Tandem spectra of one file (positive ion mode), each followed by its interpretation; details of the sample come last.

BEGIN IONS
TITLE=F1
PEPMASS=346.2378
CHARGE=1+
123.0443 100 C7H7O2+
346.2376 97 precursor
149.0600 23 C9H9O2+
163.0755 21 C10H11O2+
90.9767 16
80.9480 15
107.0492 14 C7H7O+
74.0967 13 C4H12N+
124.0477 10
67.0546 10 C5H7+
57.0704 9 C4H9+
95.0855 9 C7H11+
135.1172 9 C10H15+
109.1014 8 C8H13+
273.1487 8 C17H21O3+ (C4H11N lost)
91.0544 8 C7H7+
81.0701 8 C6H9+
97.0649 8 C6H9O+
81.0336 7 C5H5O+
95.0490 7 C6H7O+
177.0912 6 C11H13O2+
107.0855 6 C8H11+
121.1018 6 C9H13+
83.0858 6 C6H11+
245.1530 6 C16H21O2+
133.1017 6 C10H13+
79.0544 6 C6H7+
145.1015 5 C11H13+
161.0595 5 C10H9O2+
53.0391 5 C4H5+
105.0699 5 C8H9+
93.0701 5 C7H9+
175.0756 5 C11H11O2+
173.0598 5 C11H9O2+
163.1476 4 C12H19+
69.0701 4 C5H9+
END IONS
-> Ion C21H32NO3+, likely [M+H]+ of C21H31NO3; structure open. (p = 0.88). Observed at 4.8 min.
Chance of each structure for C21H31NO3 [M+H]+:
CC(C)CNC(=O)C=CC=CCCCCCCc1ccc(O)c(O)c1 (in silico) (21%)
something else (79%)

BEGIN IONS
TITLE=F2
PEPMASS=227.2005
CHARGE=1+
90.9767 100
95.0856 33 C7H11+
109.1014 26 C8H13+
151.1483 18 C11H19+ (C3H8O2 lost)
83.0857 17 C6H11+
175.1484 15 C13H19+ (CH8O2 lost)
69.0702 15 C5H9+
191.1798 14 C14H23+ (2 H2O lost)
121.1014 13 C9H13+
149.1327 11 C11H17+ (C3H10O2 lost)
123.1171 11 C9H15+
81.0701 10 C6H9+
158.9641 10
135.1171 9
97.1013 7 C7H13+
55.0547 6 C4H7+
107.0857 6 C8H11+
85.0649 6 C5H9O+
193.1591 5 C13H21O+ (CH6O lost)
67.0546 5 C5H7+
133.1014 5
93.0700 5 C7H9+
184.0995 3
99.0805 3
97.0649 3
137.0965 3
147.1169 3
END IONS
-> Ion C14H27O2+, likely [M+H]+ of C14H26O2; structure open. (p = 0.97). Observed at 4.9 min.

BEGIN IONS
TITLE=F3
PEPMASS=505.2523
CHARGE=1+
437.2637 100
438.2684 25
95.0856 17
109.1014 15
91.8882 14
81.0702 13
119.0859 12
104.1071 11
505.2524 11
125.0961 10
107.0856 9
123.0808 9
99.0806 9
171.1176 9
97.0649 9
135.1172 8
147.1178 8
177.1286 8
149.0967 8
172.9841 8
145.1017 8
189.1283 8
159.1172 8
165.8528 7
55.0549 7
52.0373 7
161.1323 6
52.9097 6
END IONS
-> Small ions: 171.1176 C13H15+, 161.1323 C12H17+, 159.1172 C12H15+, 149.0967 C10H13O+, 145.1017 C11H13+, 135.1172 C10H15+, 125.0961 C8H13O+, 123.0808 C8H11O+, 119.0859 C9H11+, 109.1014 C8H13+, 107.0856 C8H11+, 104.1071 C5H14NO+, 99.0806 C6H11O+, 97.0649 C6H9O+, 95.0856 C7H11+, 81.0702 C6H9+, 55.0549 C4H7+. Observed at 5.0 min.

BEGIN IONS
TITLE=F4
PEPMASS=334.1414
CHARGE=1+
334.1414 100 precursor
150.0632 53
149.0599 48 C9H9O2+
109.1013 18 C8H13+
97.1013 13 C7H13+
97.0649 11 C6H9O+
83.0857 11 C6H11+
91.8880 11
67.0546 11 C5H7+
115.0757 10 C6H11O2+
101.0597 10 C5H9O2+
90.9767 9
69.0702 8 C5H9+
109.0648 8 C7H9O+
113.0600 8 C6H9O2+
135.1169 8 C10H15+
123.0807 8 C8H11O+
133.1019 8 C10H13+
305.0213 7
136.9123 7
88.1121 7 C5H14N+
95.0857 7 C7H11+
276.9225 7
105.1001 7
158.8087 6
93.8817 6
76.9623 6
END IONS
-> Ion formula C19H21NNaO3+; adduct and structure open. Class: Benzodioxoles. Another ion of the same compound would help confirm this. (p = 0.98). Observed at 5.0 min.

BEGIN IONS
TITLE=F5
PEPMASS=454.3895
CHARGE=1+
383.3308 100 C27H43O+ (H9NO3 lost)
81.0701 33 C6H9+
384.3347 32
365.3203 30 C27H41+ (H11NO4 lost)
109.1014 28 C8H13+
95.0855 22 C7H11+
401.3416 20 C27H45O2+ (2 H2O + NH3 lost)
135.1172 16 C10H15+
149.1327 14 C11H17+
163.1480 14 C12H19+
161.1326 13 C12H17+
121.1013 13 C9H13+
107.0857 12 C8H11+
255.2110 12
147.1169 12 C11H15+
93.0701 10 C7H9+
257.2266 10
201.1647 10 C15H21+
119.0861 9 C9H11+
215.1799 9 C16H23+
366.3241 8
175.1486 8 C13H19+
133.1017 8 C10H13+
203.1801 7 C15H23+
123.1173 7 C9H15+
105.0701 7 C8H9+
243.2114 7 C18H27+
229.1953 7 C17H25+
189.1646 7 C14H21+
159.1171 6 C12H15+
83.0858 6 C6H11+
273.2216 6
67.0547 6 C5H7+
127.1120 6 C8H15O+
256.2144 5
69.0704 5 C5H9+
END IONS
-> Likely 5beta-cholestane-3alpha,7alpha,12alpha,26-tetrol, CC(CO)CCCC(C)C1CCC2C3C(O)CC4CC(O)CCC4(C)C3CC(O)C12C or a close isomer (C27H48O4, [M+NH4]+). (p = 0.86). Observed at 5.0 min.
Chance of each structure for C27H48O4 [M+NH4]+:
Cholestane-3,7,12,25-tetrol, CC(CCCC(C)(C)O)C1CCC2C3C(O)CC4CC(O)CCC4(C)C3CC(O)C12C (11%)
5beta-cholestane-3alpha,7alpha,12alpha,26-tetrol, CC(CO)CCCC(C)C1CCC2C3C(O)CC4CC(O)CCC4(C)C3CC(O)C12C (8%)
5beta-cholestane-3alpha,7alpha,12alpha,24-tetrol, CC(C)C(O)CCC(C)C1CCC2C3C(O)CC4CC(O)CCC4(C)C3CC(O)C12C (5%)
5beta-Cholestane-3alpha,7alpha,12alpha,23-tetrol, CC(C)CC(O)CC(C)C1CCC2C3C(O)CC4CC(O)CCC4(C)C3CC(O)C12C (3%)
something else (73%)

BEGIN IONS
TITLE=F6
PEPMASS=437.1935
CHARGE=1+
437.1934 100 precursor
95.0856 24 C7H11+
99.0806 20 C6H11O+
383.3313 18
109.1013 17 C8H13+
69.0702 16 C5H9+
81.0701 16 C6H9+
160.0974 15
151.0754 12 C9H11O2+
305.1415 9
303.1206 9 C15H20NaO5+
105.0700 8 C8H9+
254.7237 8
85.0647 8 C5H9O+
349.1778 7 C21H26NaO3+ (C3H4O3 lost)
155.0104 7
328.1946 7
121.1013 7 C9H13+
191.1070 7 C12H15O2+
193.8613 7
201.1646 7 C15H21+
212.1244 7
130.0747 6
55.0548 6 C4H7+
END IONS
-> Tentative composition C24H30NaO6+. (p = 0.79). Observed at 5.0 min.

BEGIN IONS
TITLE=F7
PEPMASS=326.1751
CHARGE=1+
98.0601 100 C5H8NO+ from *C(=O)N1CCCC1
326.1751 85 precursor
165.1149 61 C10H15NO+•
131.0495 45 C9H7O+
161.0598 32 C10H9O2+ from *CC=Cc1ccc2c(c1)OCO2
166.1184 11
72.0810 9 C4H10N+ from *N1CCCC1
124.0760 8 C7H10NO+ from *C=CC(=O)N1CCCC1
227.1069 8 C15H15O2+ from *C=CC=CCCC=Cc1ccc2c(c1)OCO2
150.0916 7 C9H12NO+ from *C=CC=CC(=O)N1CCCC1
70.0654 6 C4H8N+ pyrrolinium (proline/pyrrolidine immonium)
255.1020 6 C16H15O3+ from *C(=O)C=CC=CCCC=Cc1ccc2c(c1)OCO2
132.0526 6
99.0633 5
162.0634 5
81.0702 5 C6H9+
95.0855 5 C7H11+
103.0543 5 C8H7+
91.8888 4
89.0598 4
263.1993 4
95.0493 4 C6H7O+
69.9324 4
69.0702 4
135.0447 3
151.1116 3
73.0518 3
77.9580 3
62.9627 3
END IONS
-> Likely O=C(C=CC=CCCC=Cc1ccc2c(c1)OCO2)N1CCCC1 (C20H23NO3, [M+H]+). (p = 0.71). Observed at 5.1 min.
Chance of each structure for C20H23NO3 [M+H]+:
O=C(C=CC=CCCC=Cc1ccc2c(c1)OCO2)N1CCCC1 (71%)
something else (29%)

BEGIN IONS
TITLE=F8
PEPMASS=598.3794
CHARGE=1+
109.0286 100 C6H5O2+
81.0337 47 C5H5O+
95.0856 19 C7H11+
101.0599 17 C5H9O2+
239.2368 17 C16H31O+
401.2896 16 C22H41O6+
81.0701 15 C6H9+
127.0392 13 C6H7O3+
109.1014 13 C8H13+
83.0857 13 C6H11+
419.2997 12 C22H43O7+
71.0859 11 C5H11+
163.0604 10 C6H11O5+
57.0704 9 C4H9+
85.0286 9 C4H5O2+
383.2804 8
97.1013 6 C7H13+
69.0703 6 C5H9+
110.0322 6
85.1013 6 C6H13+
91.8890 6
137.1331 6 C10H17+
99.0441 5 C5H7O2+
145.0501 5 C6H9O4+
257.2469 5 C16H33O2+
67.0547 4 C5H7+
82.0370 4
123.1171 4 C9H15+
125.1331 4 C9H17+
355.2643 4
89.0598 4
146.0602 3
129.0001 3
410.0614 3
96.0891 3
221.2271 3
END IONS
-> Tentatively alpha,alpha'-Trehalose 6-palmitate, CCCCCCCCCCCCCCCC(=O)OCC1OC(OC2OC(CO)C(O)C(O)C2O)C(O)C(O)C1O or a related isomer (C28H52O12, [M+NH4]+). (p = 0.51). Observed at 5.1 min.
Chance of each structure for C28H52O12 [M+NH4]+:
alpha,alpha'-Trehalose 6-palmitate, CCCCCCCCCCCCCCCC(=O)OCC1OC(OC2OC(CO)C(O)C(O)C2O)C(O)C(O)C1O (6%)
CCCCCCCCCCCCCCCC(=O)OC1C(O)C(O)C(O)C(O)C1OC1OC(CO)C(O)C(O)C1O (in silico) (5%)
CCCCCCCCCCCCCCCC(=O)OCC1OC(OC2(CO)OC(CO)C(O)C2O)C(O)C(O)C1O (5%)
CCCCCCCCCCCCCCCC(=O)OCC1OC(OC2C(CO)OC(O)C(O)C2O)C(O)C(O)C1O (4%)
CCCCCCCCCCCCCCCC(=O)OCC1OC(OC2C(O)C(O)C(O)C(O)C2O)C(O)C(O)C1O (in silico) (3%)
something else (77%)

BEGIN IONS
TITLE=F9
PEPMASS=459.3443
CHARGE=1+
119.0858 100 C9H11+
459.3445 70 precursor
165.0914 37 C10H13O2+
149.0960 36 C10H13O+
135.0809 18 C9H11O+
109.1016 16 C8H13+
81.0701 14 C6H9+
95.0857 12 C7H11+
80.9481 11
151.0758 11 C9H11O2+
179.0708 11 C10H11O3+
161.1328 10 C12H17+
69.0703 9 C5H9+
91.0544 8 C7H7+
135.1172 8 C10H15+
133.1016 8 C10H13+
281.1385 8
131.0857 7 C10H11+
89.0598 7
69.0340 7 C4H5O+
107.0859 7 C8H11+
147.1172 7 C11H15+
305.1460 7
133.0652 7 C9H9O+
187.0297 6
240.9373 6
193.8718 6
227.8787 6
104.0035 6
END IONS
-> Ion C27H48NaO4+, likely [M+Na]+ of C27H48O4; structure open. Class: Steroids and steroid derivatives. Another ion of the same compound would help confirm this. (p = 0.82). Observed at 5.1 min.

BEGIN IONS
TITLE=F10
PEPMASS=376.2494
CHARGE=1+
285.1851 100 C19H25O2+ (C3H9NO2 lost)
376.2543 70
331.1905 68 C20H27O4+ (C2H7N lost)
97.0649 31 C6H9O+
90.9766 30
95.0854 29 C7H11+
315.2292 27
334.1429 23
289.1429 23 C17H21O4+ (C5H13N lost)
369.9281 22
166.0537 22
146.9622 20
91.8891 19
93.0700 19 C7H9+
111.0807 19 C7H11O+
81.0700 18 C6H9+
98.0501 18
320.8076 17
68.9971 16 C3HO2+
57.0704 15 C4H9+
END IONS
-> Ion C22H34NO4+, likely [M+NH4]+ of C22H30O4; structure open. A better scan would help confirm this. (p = 0.73). Observed at 5.1 min.

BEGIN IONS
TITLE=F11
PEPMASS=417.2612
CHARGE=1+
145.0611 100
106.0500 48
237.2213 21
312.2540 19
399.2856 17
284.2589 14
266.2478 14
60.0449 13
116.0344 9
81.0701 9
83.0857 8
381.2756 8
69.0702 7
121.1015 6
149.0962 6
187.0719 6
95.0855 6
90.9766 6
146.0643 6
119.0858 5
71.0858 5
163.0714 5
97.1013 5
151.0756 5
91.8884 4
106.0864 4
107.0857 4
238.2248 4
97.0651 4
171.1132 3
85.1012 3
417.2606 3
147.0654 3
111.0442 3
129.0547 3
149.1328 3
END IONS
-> Tentative composition C23H38NaO5+. A better scan would help confirm this. Observed at 5.1 min.

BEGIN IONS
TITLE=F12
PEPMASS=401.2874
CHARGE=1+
401.2873 100 precursor
115.0367 43 C3H8NaO3+
309.2406 2 C17H34NaO3+ (C3H8O3 lost)
END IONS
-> Tentative composition C20H42NaO6+. (p = 0.68). Observed at 5.1 min.

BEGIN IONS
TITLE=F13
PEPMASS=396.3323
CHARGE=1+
75.0443 100 C3H7O2+
57.0340 64 C3H5O+
118.0500 42
287.2578 26 C17H35O3+
69.0702 22 C5H9+
83.0857 19 C6H11+
72.0446 17
135.0808 16 C9H11O+
379.3136 13
91.8884 12
97.1013 12 C7H13+
57.0704 12 C4H9+
71.0859 12 C5H11+
81.0701 10 C6H9+
175.1122 10 C12H15O+
100.0758 9
110.0812 7
59.0496 7 C3H7O+
317.2480 7
109.1013 7 C8H13+
95.0857 7 C7H11+
85.1012 7 C6H13+
121.1011 6 C9H13+
234.9844 6
84.0889 6
314.1149 6
231.0801 6
251.9682 6
337.9198 6
387.1057 6
63.0870 5
279.0062 5
135.1169 5 C10H15+
57.9025 5
61.0288 4 C2H5O2+
END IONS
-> Tentative composition C20H46NO6+. Another ion of the same compound would help confirm this. (p = 0.66). Observed at 5.2 min.

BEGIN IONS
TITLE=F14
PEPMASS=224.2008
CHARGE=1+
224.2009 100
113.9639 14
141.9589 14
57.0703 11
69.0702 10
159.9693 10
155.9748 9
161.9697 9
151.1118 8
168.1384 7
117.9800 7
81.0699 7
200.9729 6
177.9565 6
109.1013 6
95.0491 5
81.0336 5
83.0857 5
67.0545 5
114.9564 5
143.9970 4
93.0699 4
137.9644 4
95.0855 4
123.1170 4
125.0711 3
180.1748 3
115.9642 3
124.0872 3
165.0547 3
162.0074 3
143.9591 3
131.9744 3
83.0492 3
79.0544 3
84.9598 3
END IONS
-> Ion formula C14H26NO+; adduct and structure open. Observed at 5.2 min.

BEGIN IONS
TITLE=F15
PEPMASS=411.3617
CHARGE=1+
149.0962 100 C10H13O+
189.1277 78 C13H17O+
175.1119 14 C12H15O+
190.1311 10
150.0994 9
203.1434 9 C14H19O+
411.3616 7 precursor
81.0702 6 C6H9+
95.0857 4 C7H11+
69.0703 4 C5H9+
109.1013 4
121.1014 3
83.0857 3
END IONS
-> Tentatively CC(C)=CCCC(C)CCCC(C)=CCCC1(C)CCc2cc(C)c(C)c(C)c2O1 or a related isomer (C29H46O, [M+H]+). Class: Prenol lipids. (p = 0.51). Observed at 5.2 min.
Chance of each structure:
CC(C)=CCCC(C)CCCC(C)=CCCC1(C)CCc2cc(C)c(C)c(C)c2O1 as [M+H]+ (9%)
CC(C)=CCCC(C)CCCC(C)CCCC1(C)CCc2c(C)c(O)c(C)c(C)c2O1 as [M+H-H2O]+ (6%)
CC(C)=CCCC(C)CCCC(C)=CCCC1(C)CCc2c(C)cc(C)c(C)c2O1 as [M+H]+ (in silico) (3%)
something else (82%)

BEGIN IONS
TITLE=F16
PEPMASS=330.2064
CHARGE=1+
135.0443 100 C8H7O2+
330.2061 96 precursor
72.0810 63 C4H10N+
98.0600 17 C5H8NO+
295.2274 15
70.0654 13 C4H8N+
229.1222 13 C15H17O2+
208.1698 9 C13H22NO+
84.0808 9 C5H10N+
136.0477 9
95.0854 8 C7H11+
121.1013 6 C9H13+
109.1013 6 C8H13+
90.9767 6
81.0699 5 C6H9+
277.2161 4
249.2207 4
107.0856 4
135.1172 4
149.0597 3
119.0857 3
161.0597 3
123.1171 3
313.2743 3
289.1524 3
END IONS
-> Tentatively Piperamide-C9:1, O=C(CCCCCCC=Cc1ccc2c(c1)OCO2)N1CCCC1 (C20H27NO3, [M+H]+). (p = 0.64). Observed at 5.3 min.
Chance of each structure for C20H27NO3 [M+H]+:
Piperamide-C9:1, O=C(CCCCCCC=Cc1ccc2c(c1)OCO2)N1CCCC1 (64%)
something else (36%)

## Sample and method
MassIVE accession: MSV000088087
